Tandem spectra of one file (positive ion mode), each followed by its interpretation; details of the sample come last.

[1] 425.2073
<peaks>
mz=123.0387 int=7426
mz=179.0662 int=3784 <C8H12NaO3+>
mz=179.1024 int=2395 <C9H16NaO2+>
mz=193.0795 int=3203
mz=195.0948 int=3579
mz=223.0894 int=2949
mz=235.1257 int=3982
mz=237.1059 int=9999 <C11H18NaO4+ loss of C9H16O4>
mz=251.0857 int=2339 <C11H16NaO5+ loss of C9H18O3>
mz=267.1189 int=2430
mz=277.1372 int=2580 <C14H22NaO4+ loss of C6H12O4>
mz=295.1472 int=3735 <C14H24NaO5+ loss of C6H10O3>
mz=423.1928 int=2240
mz=425.2030 int=3232
</peaks>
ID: Ion C20H34NaO8+, likely [M+Na]+ of C20H34O8; structure open. RT = 12.7 min

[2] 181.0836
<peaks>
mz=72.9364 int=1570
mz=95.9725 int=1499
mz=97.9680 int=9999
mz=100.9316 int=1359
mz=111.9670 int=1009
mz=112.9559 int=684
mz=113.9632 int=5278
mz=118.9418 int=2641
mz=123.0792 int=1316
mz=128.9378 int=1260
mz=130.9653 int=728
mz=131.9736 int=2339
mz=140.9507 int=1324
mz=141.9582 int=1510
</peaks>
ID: Reads as inorganic or metal-containing ion. RT = 13.5 min

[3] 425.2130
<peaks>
mz=97.0633 int=2583
mz=107.0842 int=1720
mz=109.0634 int=2044
mz=109.0990 int=1886
mz=121.1015 int=2676 <C9H13+>
mz=123.0803 int=7607
mz=123.1164 int=1925 <C9H15+>
mz=124.0855 int=9999
mz=137.0959 int=2590 <C9H13O+>
mz=139.0723 int=1972 <C6H12NaO2+>
mz=151.0729 int=1653
mz=179.1063 int=2317 <C11H15O2+>
mz=237.1108 int=3518
mz=267.1179 int=1985 <C12H20NaO5+ loss of C8H14O3>
</peaks>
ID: Tentative composition C20H34NaO8+. This spectrum alone may not be enough to confirm it. RT = 11.3 min

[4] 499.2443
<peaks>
mz=123.0390 int=9789
mz=181.0807 int=9999 <C8H14NaO3+>
mz=193.0801 int=5073
mz=195.0968 int=7436 <C9H16NaO3+>
mz=197.0758 int=4733 <C8H14NaO4+>
mz=209.0776 int=4560
mz=223.0919 int=4545 <C10H16NaO4+>
mz=235.1278 int=4062 <C12H20NaO3+>
mz=237.1063 int=9765 <C11H18NaO4+>
mz=255.1176 int=5180
mz=295.1480 int=5112 <C14H24NaO5+>
mz=497.2302 int=3918
mz=497.2678 int=5585
mz=499.2448 int=4934 <C23H40NaO10+ precursor>
</peaks>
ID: Tentative composition C23H40NaO10+. A better scan would help confirm this. RT = 13.2 min

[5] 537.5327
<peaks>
mz=95.0843 int=404 <C7H11+>
mz=97.0652 int=700 <C6H9O+>
mz=123.0419 int=533 <C7H7O2+>
mz=123.0791 int=897
mz=124.0850 int=859
mz=281.2930 int=1532 <C18H37N2+>
mz=282.2782 int=9999 <C18H36NO+>
mz=283.2805 int=1918
mz=299.3042 int=1925 <C18H39N2O+>
mz=300.3087 int=482
</peaks>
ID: [M+H]+ of C34H68N2O2; a weak lead is N-[2-(hexadecanoylamino)ethyl]hexadecanamide, CCCCCCCCCCCCCCCC(=O)NCCNC(=O)CCCCCCCCCCCCCCC or something close to it. Class: Fatty Acyls. RT = 11.4 min.
Chance of each structure for C34H68N2O2 [M+H]+: N-[2-(hexadecanoylamino)ethyl]hexadecanamide, CCCCCCCCCCCCCCCC(=O)NCCNC(=O)CCCCCCCCCCCCCCC, p=0.64; none of these, p=0.36

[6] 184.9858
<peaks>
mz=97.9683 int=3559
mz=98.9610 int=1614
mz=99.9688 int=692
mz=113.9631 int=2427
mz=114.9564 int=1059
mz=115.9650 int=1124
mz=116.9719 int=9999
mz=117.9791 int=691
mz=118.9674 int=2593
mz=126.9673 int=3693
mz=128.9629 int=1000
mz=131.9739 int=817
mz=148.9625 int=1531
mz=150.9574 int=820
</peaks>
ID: Reads as inorganic or metal-containing ion. A better scan would help confirm this. RT = 13.3 min

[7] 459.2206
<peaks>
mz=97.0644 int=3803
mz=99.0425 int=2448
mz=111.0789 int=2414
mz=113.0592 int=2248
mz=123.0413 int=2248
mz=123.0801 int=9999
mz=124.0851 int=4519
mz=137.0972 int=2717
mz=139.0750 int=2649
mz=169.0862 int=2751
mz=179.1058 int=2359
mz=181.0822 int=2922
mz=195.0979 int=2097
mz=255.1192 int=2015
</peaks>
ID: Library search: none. No formula scored well. By mass alone: 137.0972 C9H13O+. RT = 11.1 min

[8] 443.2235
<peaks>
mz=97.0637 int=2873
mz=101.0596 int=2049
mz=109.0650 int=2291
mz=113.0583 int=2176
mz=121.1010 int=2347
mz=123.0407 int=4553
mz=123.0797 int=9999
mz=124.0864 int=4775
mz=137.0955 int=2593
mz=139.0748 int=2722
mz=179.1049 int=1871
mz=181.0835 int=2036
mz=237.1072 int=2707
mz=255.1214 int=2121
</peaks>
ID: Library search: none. Ranked ion formulas (unconfirmed): C20H36NaO9+, score 0.13. RT = 10.8 min

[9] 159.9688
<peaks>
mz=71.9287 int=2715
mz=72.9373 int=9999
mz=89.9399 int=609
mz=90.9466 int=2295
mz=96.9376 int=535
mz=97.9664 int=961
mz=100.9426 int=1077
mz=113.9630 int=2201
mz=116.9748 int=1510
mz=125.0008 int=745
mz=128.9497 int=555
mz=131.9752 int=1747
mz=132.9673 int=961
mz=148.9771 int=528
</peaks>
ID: Reads as inorganic or metal-containing ion. RT = 13.6 min

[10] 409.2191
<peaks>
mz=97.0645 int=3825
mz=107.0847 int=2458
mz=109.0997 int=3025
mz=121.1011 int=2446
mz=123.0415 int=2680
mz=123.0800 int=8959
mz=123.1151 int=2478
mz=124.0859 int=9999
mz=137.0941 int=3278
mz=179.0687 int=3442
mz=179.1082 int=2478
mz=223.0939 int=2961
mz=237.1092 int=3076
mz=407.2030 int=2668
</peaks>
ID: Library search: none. No formula scored well. RT = 10.7 min

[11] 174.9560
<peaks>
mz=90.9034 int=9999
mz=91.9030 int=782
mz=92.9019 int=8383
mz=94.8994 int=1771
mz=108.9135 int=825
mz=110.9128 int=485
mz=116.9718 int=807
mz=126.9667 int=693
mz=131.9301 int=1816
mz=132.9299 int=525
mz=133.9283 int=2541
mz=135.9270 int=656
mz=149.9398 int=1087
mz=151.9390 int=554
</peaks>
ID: Reads as inorganic or metal-containing ion. RT = 13.3 min

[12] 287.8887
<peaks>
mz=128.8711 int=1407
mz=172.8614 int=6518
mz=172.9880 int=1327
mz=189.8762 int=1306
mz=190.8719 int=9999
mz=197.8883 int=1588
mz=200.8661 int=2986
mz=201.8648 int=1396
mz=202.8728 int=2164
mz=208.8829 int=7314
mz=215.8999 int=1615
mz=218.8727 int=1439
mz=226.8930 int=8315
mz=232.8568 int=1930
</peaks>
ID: Reads as inorganic or metal-containing ion. RT = 13.5 min

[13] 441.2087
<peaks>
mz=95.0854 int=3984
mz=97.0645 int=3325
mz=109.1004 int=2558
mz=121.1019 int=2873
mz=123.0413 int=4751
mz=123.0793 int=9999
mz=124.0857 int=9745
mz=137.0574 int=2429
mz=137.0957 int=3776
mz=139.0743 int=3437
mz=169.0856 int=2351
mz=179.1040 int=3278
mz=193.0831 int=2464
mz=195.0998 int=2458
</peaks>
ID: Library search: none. Ranked ion formulas (unconfirmed): C20H34NaO9+, score 0.10. By mass alone: 121.1019 C9H13+. RT = 10.8 min

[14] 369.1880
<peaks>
mz=95.0846 int=2851
mz=107.0850 int=2103 <C8H11+>
mz=109.0637 int=2490
mz=109.1005 int=3896 <C8H13+>
mz=121.0625 int=2290
mz=121.1005 int=3039 <C9H13+>
mz=123.0408 int=2458 <C5H8NaO2+>
mz=123.0802 int=9999
mz=124.0852 int=4116
mz=137.0579 int=2058
mz=137.0956 int=1942 <C9H13O+>
mz=155.1041 int=2496
mz=183.0624 int=1993
mz=237.1107 int=2812 <C11H18NaO4+ loss of C6H12O3>
</peaks>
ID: Tentative composition C17H30NaO7+. A better scan would help confirm this. RT = 11.0 min

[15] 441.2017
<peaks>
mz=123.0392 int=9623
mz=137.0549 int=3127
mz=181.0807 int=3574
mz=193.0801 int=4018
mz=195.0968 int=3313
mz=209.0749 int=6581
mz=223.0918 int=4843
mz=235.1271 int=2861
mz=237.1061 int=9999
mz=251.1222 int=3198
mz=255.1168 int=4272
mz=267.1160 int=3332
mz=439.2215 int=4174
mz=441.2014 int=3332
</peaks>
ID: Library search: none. No formula scored well. RT = 12.4 min

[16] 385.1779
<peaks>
mz=121.0624 int=1608
mz=123.0399 int=6318 <C5H8NaO2+>
mz=137.0570 int=1379 <C6H10NaO2+>
mz=165.0492 int=1490
mz=179.0641 int=2156
mz=181.0809 int=2231 <C8H14NaO3+>
mz=183.0599 int=4096 <C7H12NaO4+>
mz=195.0981 int=1532 <C9H16NaO3+ loss of C8H14O5>
mz=197.0766 int=1781 <C8H14NaO4+ loss of C9H16O4>
mz=209.0772 int=1905 <C9H14NaO4+ loss of C8H16O4>
mz=223.0916 int=1982 <C10H16NaO4+ loss of C7H14O4>
mz=225.0687 int=1600
mz=237.1070 int=3195 <C11H18NaO4+ loss of C6H12O4>
mz=255.1175 int=9999 <C11H20NaO5+ loss of C6H10O3>
</peaks>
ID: Tentative composition C17H30NaO8+. RT = 12.3 min

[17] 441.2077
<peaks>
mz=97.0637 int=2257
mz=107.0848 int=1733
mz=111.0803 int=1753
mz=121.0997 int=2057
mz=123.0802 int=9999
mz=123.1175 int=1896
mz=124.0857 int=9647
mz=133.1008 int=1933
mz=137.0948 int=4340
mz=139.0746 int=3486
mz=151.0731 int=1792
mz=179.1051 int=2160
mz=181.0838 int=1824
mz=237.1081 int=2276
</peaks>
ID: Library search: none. Ranked ion formulas (unconfirmed): C20H34NaO9+, score 0.15. By mass alone: 123.1175 C9H15+. RT = 11.3 min

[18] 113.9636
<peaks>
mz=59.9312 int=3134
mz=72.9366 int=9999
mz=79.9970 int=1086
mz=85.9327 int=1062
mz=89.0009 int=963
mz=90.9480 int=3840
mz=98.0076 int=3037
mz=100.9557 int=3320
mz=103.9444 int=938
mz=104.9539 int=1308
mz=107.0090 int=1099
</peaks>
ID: Reads as inorganic or metal-containing ion. RT = 13.3 min

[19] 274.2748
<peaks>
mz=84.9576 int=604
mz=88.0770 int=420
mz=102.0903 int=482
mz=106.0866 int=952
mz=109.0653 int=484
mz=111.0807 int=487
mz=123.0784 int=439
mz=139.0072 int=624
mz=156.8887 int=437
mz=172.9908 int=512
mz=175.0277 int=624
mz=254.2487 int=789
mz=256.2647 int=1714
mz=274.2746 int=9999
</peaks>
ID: Tentative composition C16H36NO2+. RT = 13.3 min

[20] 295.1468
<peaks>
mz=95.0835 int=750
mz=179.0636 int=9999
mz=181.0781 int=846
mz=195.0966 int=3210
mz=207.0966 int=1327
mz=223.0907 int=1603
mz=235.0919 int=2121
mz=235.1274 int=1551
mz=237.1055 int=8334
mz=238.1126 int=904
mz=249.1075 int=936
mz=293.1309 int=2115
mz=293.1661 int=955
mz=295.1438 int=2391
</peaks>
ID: Tentative composition C14H24NaO5+. A better scan would help confirm this. Some main peaks are unassigned, so the spectrum may be mixed. RT = 12.4 min

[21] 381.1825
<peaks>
mz=123.0400 int=4399 <C5H8NaO2+>
mz=163.0714 int=2020 <C8H12NaO2+>
mz=179.0640 int=2907
mz=193.0805 int=4250 <C9H14NaO3+ loss of C9H16O4>
mz=195.0962 int=5014 <C9H16NaO3+ loss of C9H14O4>
mz=209.0751 int=9999 <C9H14NaO4+ loss of C9H16O3>
mz=235.1279 int=2125 <C12H20NaO3+ loss of C6H10O4>
mz=237.1051 int=4350
mz=251.0869 int=2486 <C11H16NaO5+ loss of C7H14O2>
mz=321.1262 int=2505 <C15H22NaO6+ loss of C3H8O>
mz=323.1411 int=3872
mz=379.1685 int=2578
mz=379.2075 int=2187
mz=381.1837 int=7470 <C18H30NaO7+ precursor>
</peaks>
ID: Ion C18H30NaO7+, likely [M+Na]+ of C18H30O7; structure open. A better scan would help confirm this. RT = 13.1 min

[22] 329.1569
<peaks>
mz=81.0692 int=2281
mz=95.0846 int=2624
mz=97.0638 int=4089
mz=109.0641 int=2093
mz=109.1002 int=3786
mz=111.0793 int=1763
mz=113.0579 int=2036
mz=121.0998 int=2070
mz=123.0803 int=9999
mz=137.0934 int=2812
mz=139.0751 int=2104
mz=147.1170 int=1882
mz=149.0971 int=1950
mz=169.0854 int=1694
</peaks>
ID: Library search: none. Ranked ion formulas (unconfirmed): C16H25O7+, score 0.65. If right, neutral C16H24O7, [M+H]+. Under C16H25O7+: fragments: 169.0854 C9H13O3+, 149.0971 C10H13O+, 147.1170 C11H15+, 139.0751 C8H11O2+, 121.0998 C9H13+, 113.0579 C6H9O2+, 111.0793 C7H11O+, 109.1002 C8H13+, 109.0641 C7H9O+, 97.0638 C6H9O+, 95.0846 C7H11+, 81.0692 C6H9+. Neutral losses: C6H12O6 to 149.0971. RT = 10.9 min

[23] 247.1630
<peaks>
mz=107.0576 int=591
mz=124.0848 int=9999 <C6H10N3+ loss of C6H9N3>
mz=125.0890 int=529
mz=148.0844 int=2917 <C8H10N3+ loss of C4H9N3>
mz=165.1107 int=1489
</peaks>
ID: Tentative composition C12H19N6+. RT = 13.2 min

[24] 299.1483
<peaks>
mz=97.0636 int=3159 <C6H9O+>
mz=107.0850 int=3088 <C8H11+ loss of C7H12O6>
mz=109.0642 int=4336 <C7H9O+ loss of C8H14O5>
mz=109.1003 int=2658 <C8H13+ loss of C7H10O6>
mz=111.0430 int=3420 <C6H7O2+ loss of C9H16O4>
mz=112.0504 int=2171
mz=113.0588 int=2003 <C6H9O2+ loss of C9H14O4>
mz=123.0800 int=9999
mz=125.0577 int=2398 <C7H9O2+ loss of C8H14O4>
mz=135.1163 int=1964 <C10H15+ loss of C5H8O6>
mz=137.0932 int=4057
mz=139.0747 int=2146 <C8H11O2+ loss of C7H12O4>
mz=151.0727 int=1957
mz=193.1209 int=1905 <C12H17O2+ loss of C3H6O4>
</peaks>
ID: Tentative composition C15H23O6+. RT = 10.8 min

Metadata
Sample origin: Homo sapiens
MS platform: maXis
Material: feces (swab extract)
Method: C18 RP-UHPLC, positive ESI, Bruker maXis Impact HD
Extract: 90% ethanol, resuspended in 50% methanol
Study: feeding study
Repository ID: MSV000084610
